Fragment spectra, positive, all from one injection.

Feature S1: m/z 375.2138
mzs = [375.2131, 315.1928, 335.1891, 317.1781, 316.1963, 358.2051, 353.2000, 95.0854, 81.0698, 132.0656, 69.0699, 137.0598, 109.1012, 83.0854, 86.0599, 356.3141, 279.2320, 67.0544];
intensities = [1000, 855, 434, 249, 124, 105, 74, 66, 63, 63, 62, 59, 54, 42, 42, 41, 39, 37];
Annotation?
Ion C20H32NaO5+, likely [M+Na]+ of C20H32O5; structure open. Retention 6.4 min.

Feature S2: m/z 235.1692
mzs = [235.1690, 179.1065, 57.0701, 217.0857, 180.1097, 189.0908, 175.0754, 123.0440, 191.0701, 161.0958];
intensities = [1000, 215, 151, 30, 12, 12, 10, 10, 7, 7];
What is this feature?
Likely 3,5-Ditert-butyl-4-hydroxybenzaldehyde, CC(C)(C)c1cc(C=O)cc(C(C)(C)C)c1O (C15H22O2, [M+H]+). (p = 0.87). Retention 6.5 min.
Annotated peaks: m/z 57.0701 C4H9+ (*C(C)(C)C) | m/z 123.0440 C7H7O2+ loss of C8H16 | m/z 179.1065 C11H15O2+ (*c1cc(C=O)cc(C(C)(C)C)c1O) | m/z 235.1690 C15H23O2+ precursor
Chance of each structure for C15H22O2 [M+H]+: 0.87 3,5-Ditert-butyl-4-hydroxybenzaldehyde, CC(C)(C)c1cc(C=O)cc(C(C)(C)C)c1O | 0.06 3,5-Di-tert-butylsalicylaldehyde, CC(C)(C)c1cc(C=O)c(O)c(C(C)(C)C)c1 | 0.07 other

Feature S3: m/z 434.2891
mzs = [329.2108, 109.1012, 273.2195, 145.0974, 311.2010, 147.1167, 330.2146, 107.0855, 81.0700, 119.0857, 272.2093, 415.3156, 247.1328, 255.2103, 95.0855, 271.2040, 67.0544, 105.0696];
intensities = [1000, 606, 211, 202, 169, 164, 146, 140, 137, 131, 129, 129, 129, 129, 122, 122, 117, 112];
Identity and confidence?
Ion C25H40NO5+, likely [M+NH4]+ of C25H36O5; structure open. (p = 0.90). Retention 6.4 min.
Annotated peaks: m/z 67.0544 C5H7+ | m/z 81.0700 C6H9+ | m/z 95.0855 C7H11+ | m/z 105.0696 C8H9+ | m/z 107.0855 C8H11+ | m/z 109.1012 C8H13+ | m/z 119.0857 C9H11+ | m/z 147.1167 C11H15+ | m/z 247.1328 C15H19O3+ loss of C10H21NO2 | m/z 255.2103 C19H27+ loss of C6H13NO5 | m/z 329.2108 C21H29O3+ loss of C4H11NO2

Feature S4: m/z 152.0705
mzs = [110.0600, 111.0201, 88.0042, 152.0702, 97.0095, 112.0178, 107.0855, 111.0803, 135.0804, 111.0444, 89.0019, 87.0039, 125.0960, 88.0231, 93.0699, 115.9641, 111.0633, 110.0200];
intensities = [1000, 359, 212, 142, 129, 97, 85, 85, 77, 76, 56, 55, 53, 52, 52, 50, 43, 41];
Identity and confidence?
Ion C8H10NO2+, likely [M+H]+ of C8H9NO2; structure open. (p = 0.83). Retention 6.5 min.
Annotated peaks: m/z 93.0699 C7H9+ loss of CHNO2 | m/z 110.0600 C6H8NO+ loss of C2H2O | m/z 111.0444 C6H7O2+ loss of C2H3N | m/z 152.0702 C8H10NO2+ precursor
Chance of each structure for C8H9NO2 [M+H]+: 0.18 Acetaminophen, CC(=O)Nc1ccc(O)cc1 | 0.08 3-Acetamidophenol, CC(=O)Nc1cccc(O)c1 | 0.74 other

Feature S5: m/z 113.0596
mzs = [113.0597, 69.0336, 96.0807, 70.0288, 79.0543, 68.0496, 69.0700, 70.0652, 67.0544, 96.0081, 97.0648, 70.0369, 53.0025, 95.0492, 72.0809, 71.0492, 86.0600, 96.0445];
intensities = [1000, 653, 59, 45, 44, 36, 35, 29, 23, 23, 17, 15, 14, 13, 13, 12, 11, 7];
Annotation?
Tentatively (Hydroxyethyl)methacrylate, C=C(C)C(=O)OCCO (C6H10O3, [M+H-H2O]+). (p = 0.67). Retention 6.5 min.
Annotated peaks: m/z 69.0336 C4H5O+ loss of C2H4O | m/z 69.0700 C5H9+ loss of CO2 | m/z 113.0597 C6H9O2+ precursor
Chance of each structure for C6H10O3 [M+H-H2O]+: 0.67 (Hydroxyethyl)methacrylate, C=C(C)C(=O)OCCO | 0.33 other

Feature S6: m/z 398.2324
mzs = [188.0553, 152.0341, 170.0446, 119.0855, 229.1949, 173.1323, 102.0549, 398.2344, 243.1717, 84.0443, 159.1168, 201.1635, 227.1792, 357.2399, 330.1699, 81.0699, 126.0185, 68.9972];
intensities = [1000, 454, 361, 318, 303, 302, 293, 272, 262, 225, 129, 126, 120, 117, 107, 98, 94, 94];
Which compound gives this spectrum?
Ion C24H32NO4+, likely [M+H]+ of C24H31NO4; structure open. Likely class: Pyrrolines. (p = 0.92). Retention 6.5 min.
Annotated peaks: m/z 68.9972 C3HO2+ | m/z 81.0699 C6H9+ | m/z 84.0443 C4H6NO+ | m/z 102.0549 C4H8NO2+ | m/z 119.0855 C9H11+ | m/z 126.0185 C5H4NO3+ | m/z 152.0341 C7H6NO3+ | m/z 159.1168 C12H15+ | m/z 170.0446 C7H8NO4+ | m/z 173.1323 C13H17+ | m/z 201.1635 C15H21+ loss of C9H11NO4 | m/z 227.1792 C17H23+ loss of C7H9NO4 | m/z 229.1949 C17H25+ loss of C7H7NO4 | m/z 330.1699 C19H24NO4+ loss of C5H8 | m/z 398.2344 C24H32NO4+ precursor
Chance of each structure for C24H31NO4 [M+H]+: 0.15 Altercrasin E, CC=CC1C=C2C=CC3CC(C)CCC3C2(C)C(=O)C12C(=O)NC(C(C)O)C2=O | 0.10 CC=CC=CC1C=CC2CC(C)C=CC2C1(C)C(O)=C1C(=O)NC(C(C)O)C1=O (in silico) | 0.75 other

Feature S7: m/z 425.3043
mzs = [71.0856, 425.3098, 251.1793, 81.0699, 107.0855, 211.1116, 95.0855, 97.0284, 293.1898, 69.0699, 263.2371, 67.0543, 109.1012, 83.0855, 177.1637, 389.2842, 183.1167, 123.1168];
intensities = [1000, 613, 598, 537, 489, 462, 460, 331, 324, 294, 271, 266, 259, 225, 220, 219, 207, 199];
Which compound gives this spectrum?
Losses from the precursor: 2 H2O to 389.2842. Formula candidates: C28H41O3+ (93% of fragment height). Assuming C28H41O3+: peaks explained: 389.2842 C28H37O+, 293.1898 C21H25O+, 263.2371 C18H31O+, 251.1793 C19H23+, 211.1116 C15H15O+, 183.1167 C14H15+, 177.1637 C13H21+, 123.1168 C9H15+, 109.1012 C8H13+, 107.0855 C8H11+, 97.0284 C5H5O2+, 95.0855 C7H11+, 83.0855 C6H11+, 81.0699 C6H9+, 71.0856 C5H11+, 69.0699 C5H9+, 67.0543 C5H7+. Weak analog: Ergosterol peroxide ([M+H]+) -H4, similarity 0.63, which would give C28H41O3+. Retention 6.4 min.

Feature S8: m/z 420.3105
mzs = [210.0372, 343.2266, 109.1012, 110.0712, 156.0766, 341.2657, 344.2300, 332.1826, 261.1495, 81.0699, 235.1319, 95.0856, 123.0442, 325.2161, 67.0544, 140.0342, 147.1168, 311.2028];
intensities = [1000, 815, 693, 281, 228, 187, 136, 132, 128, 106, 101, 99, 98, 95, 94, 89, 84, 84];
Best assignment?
Ion C25H42NO4+, likely [M+NH4]+ of C25H38O4; structure open. Retention 6.4 min.

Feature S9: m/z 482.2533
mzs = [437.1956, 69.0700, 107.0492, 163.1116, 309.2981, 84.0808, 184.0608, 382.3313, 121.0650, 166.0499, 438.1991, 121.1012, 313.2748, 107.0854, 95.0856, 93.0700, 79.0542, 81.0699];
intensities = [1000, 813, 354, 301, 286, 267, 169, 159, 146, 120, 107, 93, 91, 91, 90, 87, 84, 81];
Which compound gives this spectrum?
Best ion formula, uncertain: C28H36NO6+. (p = 0.63). Retention 6.4 min.
Annotated peaks: m/z 69.0700 C5H9+ | m/z 79.0542 C6H7+ | m/z 81.0699 C6H9+ | m/z 93.0700 C7H9+ | m/z 95.0856 C7H11+ | m/z 107.0492 C7H7O+ | m/z 107.0854 C8H11+ | m/z 121.0650 C8H9O+ | m/z 121.1012 C9H13+ | m/z 163.1116 C11H15O+ | m/z 166.0499 C8H8NO3+ | m/z 184.0608 C8H10NO4+ | m/z 437.1956 C26H29O6+ loss of C2H7N

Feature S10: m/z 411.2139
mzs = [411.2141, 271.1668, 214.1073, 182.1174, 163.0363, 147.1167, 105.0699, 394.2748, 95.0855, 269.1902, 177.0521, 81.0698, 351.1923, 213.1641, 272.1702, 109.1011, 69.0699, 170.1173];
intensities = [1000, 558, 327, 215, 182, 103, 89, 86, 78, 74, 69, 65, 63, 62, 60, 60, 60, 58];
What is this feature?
Ion C23H32NaO5+, likely [M+Na]+ of C23H32O5; structure open. (p = 0.84). Retention 6.5 min.
Annotated peaks: m/z 69.0699 C5H9+ | m/z 81.0698 C6H9+ | m/z 95.0855 C7H11+ | m/z 105.0699 C8H9+ | m/z 109.1011 C8H13+ | m/z 147.1167 C11H15+ | m/z 163.0363 C7H8NaO3+ | m/z 177.0521 C8H10NaO3+ | m/z 213.1641 C16H21+ loss of C7H11NaO5 | m/z 269.1902 C19H25O+ loss of C4H7NaO4 | m/z 271.1668 C16H24NaO2+ loss of C7H8O3 | m/z 351.1923 C21H28NaO3+ loss of C2H4O2 | m/z 411.2141 C23H32NaO5+ precursor
Chance of each structure for C23H32O5 [M+Na]+: 0.10 Tricycloalternarene b, CC(=O)OCC(C)=CCCC(C)C1=CCC2(C)OC3=C(CC12)C(=O)C(O)CC3 | 0.90 other

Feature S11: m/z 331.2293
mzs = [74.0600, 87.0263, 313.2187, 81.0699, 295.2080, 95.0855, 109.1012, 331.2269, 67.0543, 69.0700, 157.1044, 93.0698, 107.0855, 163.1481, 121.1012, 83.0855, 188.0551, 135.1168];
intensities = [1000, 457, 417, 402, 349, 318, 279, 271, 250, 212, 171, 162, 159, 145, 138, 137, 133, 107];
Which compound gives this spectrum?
Best ion formula, uncertain: C21H31O3+. Retention 6.5 min.

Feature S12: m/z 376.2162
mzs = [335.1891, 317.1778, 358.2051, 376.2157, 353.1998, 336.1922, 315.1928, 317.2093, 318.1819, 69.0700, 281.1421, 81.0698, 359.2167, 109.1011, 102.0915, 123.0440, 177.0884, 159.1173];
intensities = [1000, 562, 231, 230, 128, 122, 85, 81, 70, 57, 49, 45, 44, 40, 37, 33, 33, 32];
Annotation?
Best ion formula, uncertain: C20H32NaO5+. What was isolated is the M+1 isotope of that ion. Retention 6.4 min.

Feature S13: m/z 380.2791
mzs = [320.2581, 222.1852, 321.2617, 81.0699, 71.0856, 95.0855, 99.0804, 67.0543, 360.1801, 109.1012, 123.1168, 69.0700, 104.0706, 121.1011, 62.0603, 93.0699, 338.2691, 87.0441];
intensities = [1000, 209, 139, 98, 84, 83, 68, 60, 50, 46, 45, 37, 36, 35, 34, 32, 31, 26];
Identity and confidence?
Ion C22H38NO4+, likely [M+H]+ of C22H37NO4; structure open. (p = 0.71). Retention 6.5 min.
Annotated peaks: m/z 67.0543 C5H7+ | m/z 71.0856 C5H11+ | m/z 81.0699 C6H9+ | m/z 95.0855 C7H11+ | m/z 99.0804 C6H11O+ | m/z 109.1012 C8H13+ | m/z 123.1168 C9H15+ | m/z 222.1852 C14H24NO+ loss of C8H14O3 | m/z 320.2581 C20H34NO2+ loss of C2H4O2

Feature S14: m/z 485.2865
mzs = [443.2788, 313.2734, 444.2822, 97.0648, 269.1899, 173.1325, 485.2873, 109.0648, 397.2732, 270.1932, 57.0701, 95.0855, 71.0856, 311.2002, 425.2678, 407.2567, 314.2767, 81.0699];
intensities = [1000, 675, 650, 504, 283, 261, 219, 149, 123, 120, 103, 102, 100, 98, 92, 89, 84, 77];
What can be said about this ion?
Best ion formula, uncertain: C22H46O9P+. A better scan would help confirm this. Retention 6.4 min.

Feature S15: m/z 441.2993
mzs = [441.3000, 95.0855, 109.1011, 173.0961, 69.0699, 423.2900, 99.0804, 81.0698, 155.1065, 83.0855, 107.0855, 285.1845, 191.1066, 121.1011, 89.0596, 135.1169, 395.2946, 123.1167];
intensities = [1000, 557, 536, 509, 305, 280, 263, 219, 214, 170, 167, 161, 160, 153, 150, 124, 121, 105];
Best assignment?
Ion C28H41O4+, likely [M+H]+ of C28H40O4; structure open. (p = 0.80). Retention 6.5 min.
Annotated peaks: m/z 69.0699 C5H9+ | m/z 81.0698 C6H9+ | m/z 83.0855 C6H11+ | m/z 95.0855 C7H11+ | m/z 99.0804 C6H11O+ | m/z 107.0855 C8H11+ | m/z 109.1011 C8H13+ | m/z 121.1011 C9H13+ | m/z 123.1167 C9H15+ | m/z 135.1169 C10H15+ | m/z 155.1065 C9H15O2+ | m/z 173.0961 C12H13O+ | m/z 191.1066 C12H15O2+ | m/z 285.1845 C19H25O2+ loss of C9H16O2 | m/z 395.2946 C27H39O2+ loss of CH2O2 | m/z 423.2900 C28H39O3+ loss of H2O | m/z 441.3000 C28H41O4+ precursor

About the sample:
Organism: Alternaria
Acquired on: Q Exactive
Preparation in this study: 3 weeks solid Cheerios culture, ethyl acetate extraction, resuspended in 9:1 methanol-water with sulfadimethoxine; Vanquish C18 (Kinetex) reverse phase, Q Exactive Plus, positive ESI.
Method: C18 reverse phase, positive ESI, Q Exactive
Material: fungal culture extract
Extract: ethyl acetate
Time: 3 weeks
Data set: Chemical and Genetic Fungal Diversity
Accession: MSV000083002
